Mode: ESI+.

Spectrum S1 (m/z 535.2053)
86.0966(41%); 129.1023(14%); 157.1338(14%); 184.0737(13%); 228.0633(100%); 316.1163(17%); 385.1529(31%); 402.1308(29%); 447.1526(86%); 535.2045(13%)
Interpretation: By mass alone: 157.1338 C8H17N2O+, 86.0966 C5H12N+. Elutes at 3.2 min.

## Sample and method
Species: Bacillus subtilis
Instrument: Q Exactive
Study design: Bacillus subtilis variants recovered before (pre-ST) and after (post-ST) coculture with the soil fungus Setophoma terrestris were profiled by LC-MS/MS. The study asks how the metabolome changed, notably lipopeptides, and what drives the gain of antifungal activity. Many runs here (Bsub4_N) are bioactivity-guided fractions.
Study: Bacillus-Fungus interaction IV
Tags: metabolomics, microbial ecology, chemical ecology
